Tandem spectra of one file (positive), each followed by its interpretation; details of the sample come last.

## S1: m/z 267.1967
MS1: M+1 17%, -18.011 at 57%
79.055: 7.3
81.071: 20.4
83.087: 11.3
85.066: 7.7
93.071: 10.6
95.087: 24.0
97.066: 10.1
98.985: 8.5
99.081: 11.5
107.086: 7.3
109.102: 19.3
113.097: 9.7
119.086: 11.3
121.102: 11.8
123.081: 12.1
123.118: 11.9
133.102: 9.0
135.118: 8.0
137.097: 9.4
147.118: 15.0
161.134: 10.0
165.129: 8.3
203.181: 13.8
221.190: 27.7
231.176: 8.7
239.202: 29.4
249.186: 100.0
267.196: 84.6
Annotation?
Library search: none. No formula scored well. Precursor loses CO to 239.202, CH2O2 + H2O to 203.181. By mass alone: 165.129 C11H17O+, 161.134 C12H17+, 147.118 C11H15+, 135.118 C10H15+, 133.102 C10H13+, 123.118 C9H15+, 123.081 C8H11O+, 121.102 C9H13+, 119.086 C9H11+, 113.097 C7H13O+, 109.102 C8H13+, 107.086 C8H11+, 99.081 C6H11O+, 97.066 C6H9O+, 95.087 C7H11+, 93.071 C7H9+, 85.066 C5H9O+, 83.087 C6H11+, 81.071 C6H9+, 79.055 C6H7+. Elutes at 485 s. Energy setting: 25.

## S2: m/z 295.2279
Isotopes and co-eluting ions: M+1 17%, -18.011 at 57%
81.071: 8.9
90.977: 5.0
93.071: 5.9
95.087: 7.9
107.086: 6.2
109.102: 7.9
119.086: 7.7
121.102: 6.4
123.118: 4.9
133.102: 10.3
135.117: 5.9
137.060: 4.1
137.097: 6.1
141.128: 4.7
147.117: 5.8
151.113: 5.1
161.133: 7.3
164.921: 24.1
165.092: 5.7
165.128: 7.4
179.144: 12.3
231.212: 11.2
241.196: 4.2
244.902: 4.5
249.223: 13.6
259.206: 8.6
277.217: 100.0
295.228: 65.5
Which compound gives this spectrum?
The ion is C18H31O3+. Elutes at 486 s. Energy setting: 25.

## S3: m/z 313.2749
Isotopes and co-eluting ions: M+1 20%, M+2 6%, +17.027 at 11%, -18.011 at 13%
81.071: 20.4 = C6H9+
83.086: 15.3 = C6H11+
85.102: 11.1 = C6H13+
90.978: 15.7
95.086: 29.7 = C7H11+
97.102: 16.2 = C7H13+
107.086: 7.2 = C8H11+
109.102: 18.9 = C8H13+
111.118: 11.2 = C8H15+
113.097: 8.5 = C7H13O+
121.102: 8.6 = C9H13+
123.117: 12.5 = C9H15+
127.113: 7.8 = C8H15O+
133.102: 8.9 = C10H13+
135.118: 13.0 = C10H15+
137.133: 7.9 = C10H17+
141.128: 6.6 = C9H17O+
147.117: 6.2 = C11H15+
151.113: 6.4 = C10H15O+
217.196: 9.7 = C16H25+ (C3H12O3 lost)
235.206: 10.3
245.228: 6.3 = C18H29+ (CH8O3 lost)
253.217: 6.9
263.238: 7.2 = C18H31O+ (CH6O2 lost)
271.228: 54.8
277.217: 19.5
295.228: 27.9
313.275: 100.0 = C19H37O3+ (precursor)
Identity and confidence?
The ion is C19H37O3+. Elutes at 486 s. Energy setting: 25.

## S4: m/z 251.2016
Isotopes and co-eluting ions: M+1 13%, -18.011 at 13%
79.056: 11.0 = C6H7+
81.071: 25.4 = C6H9+
83.087: 10.4 = C6H11+
93.071: 11.5 = C7H9+
95.087: 42.3 = C7H11+
97.066: 13.1 = C6H9O+
98.985: 100.0
99.082: 11.7 = C6H11O+
109.102: 27.0 = C8H13+
111.082: 10.4 = C7H11O+
113.098: 9.6 = C7H13O+
119.087: 14.9 = C9H11+
121.102: 21.9 = C9H13+
123.118: 13.4 = C9H15+
125.097: 9.4 = C8H13O+
133.102: 12.9 = C10H13+
135.081: 13.1 = C9H11O+
135.118: 13.6 = C10H15+
145.102: 10.8
149.097: 12.8 = C10H13O+
159.117: 11.8
215.181: 24.3 = C16H23+ (2 H2O lost)
223.077: 10.7
230.233: 9.3
233.154: 9.1
233.192: 31.4 = C16H25O+ (H2O lost)
241.990: 14.3
251.202: 81.8 = C16H27O2+ (precursor)
What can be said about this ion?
The ion is C16H27O2+. Elutes at 486 s. Energy setting: 25.

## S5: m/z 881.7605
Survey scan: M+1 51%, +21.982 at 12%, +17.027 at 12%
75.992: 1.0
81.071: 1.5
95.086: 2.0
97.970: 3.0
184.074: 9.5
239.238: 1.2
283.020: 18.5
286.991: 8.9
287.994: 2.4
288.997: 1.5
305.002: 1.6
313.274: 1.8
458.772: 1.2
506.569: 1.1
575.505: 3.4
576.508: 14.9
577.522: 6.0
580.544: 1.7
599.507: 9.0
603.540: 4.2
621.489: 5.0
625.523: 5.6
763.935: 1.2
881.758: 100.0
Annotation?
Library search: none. No formula scored well. By mass alone: 95.086 C7H11+, 81.071 C6H9+. Elutes at 487 s. Energy setting: 25.

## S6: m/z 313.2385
81.071: 45.1 = C6H9+
83.087: 33.5 = C6H11+
85.102: 14.9 = C6H13+
90.978: 33.6
93.071: 10.8 = C7H9+
95.087: 51.8 = C7H11+
97.102: 35.2 = C7H13+
109.102: 40.4 = C8H13+
111.117: 18.9 = C8H15+
121.102: 15.6 = C9H13+
123.118: 22.5 = C9H15+
127.112: 10.4 = C8H15O+
133.102: 15.2 = C10H13+
135.117: 14.6
141.128: 12.9 = C9H17O+
147.118: 14.2 = C11H15+
164.921: 11.5
207.211: 11.6 = C15H27+
217.196: 20.7
225.222: 11.9
235.206: 19.0
245.228: 12.3
249.222: 13.8
253.217: 10.9
257.249: 12.0
271.227: 100.0
277.217: 38.6
295.228: 49.1
Identity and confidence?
The ion is C18H33O4+. The spectrum may be mixed. Elutes at 487 s. Energy setting: 25.

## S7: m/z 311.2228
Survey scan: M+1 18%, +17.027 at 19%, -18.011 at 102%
81.071: 41.8 = C6H9+
95.086: 35.6 = C7H11+
99.081: 13.5 = C6H11O+
107.067: 10.9
109.102: 29.4 = C8H13+
111.082: 12.4 = C7H11O+
121.102: 19.1 = C9H13+
123.081: 14.7 = C8H11O+
135.081: 16.5 = C9H11O+
135.117: 30.7 = C10H15+
137.134: 10.8 = C10H17+
141.128: 11.6 = C9H17O+
142.940: 20.5
149.133: 13.2 = C11H17+
156.162: 12.9
159.118: 12.6 = C12H15+
164.921: 100.0
168.026: 11.4
247.207: 21.9 = C17H27O+ (CH2O2 + H2O lost)
251.203: 12.3 = C16H27O2+ (C2H4O2 lost)
257.190: 11.0
260.116: 13.5
261.222: 14.6
268.916: 11.1
275.201: 71.7
279.234: 31.1
293.213: 81.2 = C18H29O3+ (H2O lost)
311.223: 20.3 = C18H31O4+ (precursor)
Identity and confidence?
The ion is C18H31O4+. Elutes at 488 s. Energy setting: 25.

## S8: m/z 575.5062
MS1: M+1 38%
81.071: 20.9 = C6H9+
83.087: 10.8 = C6H11+
85.102: 6.8 = C6H13+
93.071: 4.0 = C7H9+
95.087: 22.7 = C7H11+
97.102: 5.8 = C7H13+
109.102: 13.4 = C8H13+
119.086: 2.2 = C9H11+
121.102: 3.6 = C9H13+
123.118: 9.0 = C9H15+
137.133: 4.4 = C10H17+
149.134: 2.7 = C11H17+
151.149: 2.1 = C11H19+
161.134: 2.6 = C12H17+
175.149: 2.2 = C13H19+
239.238: 8.1 = C16H31O+
249.916: 2.1
263.239: 4.4 = C18H31O+
388.715: 2.1
575.507: 100.0 = C37H67O4+ (precursor)
What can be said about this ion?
Tentative composition C37H67O4+. This spectrum alone may not be enough to confirm it. Elutes at 488 s. Energy setting: 25.

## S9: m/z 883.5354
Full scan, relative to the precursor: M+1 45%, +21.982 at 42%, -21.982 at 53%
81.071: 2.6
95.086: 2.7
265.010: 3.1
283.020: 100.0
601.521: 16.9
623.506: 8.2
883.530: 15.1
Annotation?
The ion is C45H81NaO13P+. Elutes at 490 s. Energy setting: 25.

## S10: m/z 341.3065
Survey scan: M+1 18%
81.071: 20.7 = C6H9+
83.086: 26.5 = C6H11+
85.102: 8.4 = C6H13+
90.978: 8.7
95.086: 40.0 = C7H11+
97.102: 38.0 = C7H13+
107.087: 12.2 = C8H11+
109.102: 26.3 = C8H13+
111.118: 23.4 = C8H15+
121.102: 12.1 = C9H13+
123.118: 14.5 = C9H15+
125.133: 8.6 = C9H17+
135.117: 13.8 = C10H15+
137.133: 9.6 = C10H17+
141.127: 9.0
149.133: 9.7 = C11H17+
155.144: 22.5 = C10H19O+
161.133: 8.6 = C12H17+
163.148: 10.0
179.180: 9.5 = C13H23+
206.854: 8.4
235.243: 12.1
245.227: 27.5 = C18H29+ (C3H12O3 lost)
253.253: 10.6
263.238: 38.4
281.248: 23.9
299.259: 100.0
341.310: 39.8 = C21H41O3+ (precursor)
What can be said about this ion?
Ion C21H41O3+, likely [M+H]+ of C21H40O3; structure open. Elutes at 490 s. Energy setting: 25.

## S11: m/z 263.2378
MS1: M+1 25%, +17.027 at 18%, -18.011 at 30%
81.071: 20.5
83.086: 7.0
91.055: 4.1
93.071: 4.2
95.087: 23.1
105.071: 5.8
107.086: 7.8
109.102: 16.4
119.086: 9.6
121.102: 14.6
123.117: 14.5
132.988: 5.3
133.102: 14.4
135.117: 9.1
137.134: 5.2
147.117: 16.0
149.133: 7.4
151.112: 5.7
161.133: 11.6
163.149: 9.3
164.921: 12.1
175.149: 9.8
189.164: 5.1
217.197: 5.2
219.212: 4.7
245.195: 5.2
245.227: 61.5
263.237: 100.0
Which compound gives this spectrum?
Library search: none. No formula scored well. Precursor loses H2O to 245.227. By mass alone: 137.134 C10H17+, 135.117 C10H15+, 133.102 C10H13+, 123.117 C9H15+, 121.102 C9H13+, 119.086 C9H11+, 109.102 C8H13+, 107.086 C8H11+, 105.071 C8H9+, 95.087 C7H11+, 93.071 C7H9+, 91.055 C7H7+, 83.086 C6H11+, 81.071 C6H9+. Elutes at 492 s. Energy setting: 25.

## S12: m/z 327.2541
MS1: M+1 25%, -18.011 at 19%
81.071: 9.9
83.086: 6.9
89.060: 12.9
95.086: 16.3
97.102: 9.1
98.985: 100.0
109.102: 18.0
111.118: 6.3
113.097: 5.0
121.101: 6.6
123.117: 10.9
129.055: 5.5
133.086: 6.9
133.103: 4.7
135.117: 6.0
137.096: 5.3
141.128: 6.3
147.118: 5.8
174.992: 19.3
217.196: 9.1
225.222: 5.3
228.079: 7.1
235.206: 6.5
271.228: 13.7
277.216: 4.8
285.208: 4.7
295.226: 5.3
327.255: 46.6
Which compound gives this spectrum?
The ion is C19H35O4+. A better scan would help confirm this. Elutes at 492 s. Energy setting: 25.

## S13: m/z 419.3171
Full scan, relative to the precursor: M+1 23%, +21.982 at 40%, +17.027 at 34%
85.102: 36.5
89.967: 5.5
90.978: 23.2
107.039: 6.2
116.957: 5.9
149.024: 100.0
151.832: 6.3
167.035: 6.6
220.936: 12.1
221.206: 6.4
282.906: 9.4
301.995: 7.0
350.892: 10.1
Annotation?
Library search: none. Candidate ion formulas, none certain: C26H43O4+ (33% of fragment height). Top candidate: [M+H]+ of C26H42O4. If C26H43O4+: peaks explained: 167.035 C8H7O4+, 149.024 C8H5O3+, 85.102 C6H13+. Elutes at 492 s. Energy setting: 25.

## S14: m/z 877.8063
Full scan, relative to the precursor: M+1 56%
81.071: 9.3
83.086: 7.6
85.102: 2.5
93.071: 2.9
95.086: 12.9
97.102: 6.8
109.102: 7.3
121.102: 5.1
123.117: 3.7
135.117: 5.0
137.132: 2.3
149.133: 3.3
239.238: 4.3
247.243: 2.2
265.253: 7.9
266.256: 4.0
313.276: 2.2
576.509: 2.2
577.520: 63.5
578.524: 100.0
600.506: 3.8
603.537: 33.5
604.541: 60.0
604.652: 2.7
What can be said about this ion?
The ion is C55H106NO6+. What was isolated is the M+1 isotope of that ion. Elutes at 492 s. Energy setting: 25.

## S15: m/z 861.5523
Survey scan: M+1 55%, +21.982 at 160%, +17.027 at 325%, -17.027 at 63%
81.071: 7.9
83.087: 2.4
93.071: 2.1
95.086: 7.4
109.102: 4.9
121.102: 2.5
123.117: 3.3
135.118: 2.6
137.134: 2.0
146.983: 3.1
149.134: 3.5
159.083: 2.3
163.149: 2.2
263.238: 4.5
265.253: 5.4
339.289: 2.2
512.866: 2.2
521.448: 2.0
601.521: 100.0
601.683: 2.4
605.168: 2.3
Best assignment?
The ion is C45H82O13P+. Elutes at 492 s. Energy setting: 25.

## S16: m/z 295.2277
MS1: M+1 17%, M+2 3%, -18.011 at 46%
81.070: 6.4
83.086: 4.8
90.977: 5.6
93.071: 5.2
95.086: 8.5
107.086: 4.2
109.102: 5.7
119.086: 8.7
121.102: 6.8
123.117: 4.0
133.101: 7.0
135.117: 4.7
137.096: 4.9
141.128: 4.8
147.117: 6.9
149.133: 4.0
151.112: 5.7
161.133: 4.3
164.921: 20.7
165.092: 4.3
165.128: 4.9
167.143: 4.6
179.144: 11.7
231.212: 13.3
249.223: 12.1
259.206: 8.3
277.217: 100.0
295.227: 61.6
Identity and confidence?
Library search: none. No formula scored well. Precursor loses H2O to 277.217, CH2O2 to 249.223, CH2O2 + H2O to 231.212. By mass alone: 147.117 C11H15+, 121.102 C9H13+, 119.086 C9H11+, 109.102 C8H13+, 95.086 C7H11+, 93.071 C7H9+, 81.070 C6H9+. Elutes at 492 s. Energy setting: 25.

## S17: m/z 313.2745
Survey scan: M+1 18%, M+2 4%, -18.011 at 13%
81.071: 19.6 = C6H9+
83.086: 17.9 = C6H11+
85.102: 10.3 = C6H13+
90.977: 13.9
95.086: 31.4 = C7H11+
97.102: 20.0 = C7H13+
109.102: 24.6 = C8H13+
111.118: 12.6 = C8H15+
121.102: 10.4 = C9H13+
123.118: 19.7 = C9H15+
125.097: 8.3 = C8H13O+
127.112: 9.1 = C8H15O+
133.101: 9.0 = C10H13+
135.117: 12.7 = C10H15+
137.133: 10.1 = C10H17+
147.117: 6.8 = C11H15+
161.132: 8.1
164.921: 7.0
217.195: 15.2
225.222: 9.3
235.206: 11.6
249.221: 8.3
253.217: 9.3 = C16H29O2+ (C3H8O lost)
257.248: 6.7
271.228: 64.8
277.217: 17.8
295.228: 37.3
313.275: 100.0 = C19H37O3+ (precursor)
What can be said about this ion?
The ion is C19H37O3+. Elutes at 493 s. Energy setting: 25.

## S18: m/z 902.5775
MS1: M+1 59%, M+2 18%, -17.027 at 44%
81.071: 11.1 = C6H9+
83.086: 5.1 = C6H11+
93.071: 6.0 = C7H9+
95.086: 14.6 = C7H11+
107.086: 5.7 = C8H11+
109.102: 9.8 = C8H13+
119.086: 4.9 = C9H11+
121.102: 10.0 = C9H13+
133.101: 5.7 = C10H13+
135.117: 5.1 = C10H15+
145.954: 4.4
146.982: 7.8
230.228: 6.0
265.254: 13.1
330.143: 5.1
334.168: 5.5 = C18H24NO5+
339.290: 44.5
437.397: 4.9
601.522: 7.9 = C39H69O4+
602.525: 13.1
603.536: 38.9
604.532: 5.2
625.523: 100.0
645.490: 10.8 = C36H70O7P+
646.489: 8.1
738.012: 5.5
844.512: 5.3
Which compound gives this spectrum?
Ion C47H85NO13P+, likely [M+NH4]+ of C47H81O13P; structure open. Elutes at 493 s. Energy setting: 25.

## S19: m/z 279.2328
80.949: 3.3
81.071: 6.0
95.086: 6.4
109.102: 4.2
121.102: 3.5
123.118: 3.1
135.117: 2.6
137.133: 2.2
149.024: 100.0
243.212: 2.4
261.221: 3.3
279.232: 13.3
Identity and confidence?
The ion is C18H31O2+. Some main peaks are unassigned, so the spectrum may be mixed. The spectrum may be mixed. Elutes at 494 s. Energy setting: 25.

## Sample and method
Organism or sample type: Mus musculus
Mass spectrometer: Thermo Q Exactive Plus Orbitrap
Material: liver
Method: positive mode, reversed phase C18
Treatment: high-fat diet
Time: 16 weeks
Genotype: wild type
Sample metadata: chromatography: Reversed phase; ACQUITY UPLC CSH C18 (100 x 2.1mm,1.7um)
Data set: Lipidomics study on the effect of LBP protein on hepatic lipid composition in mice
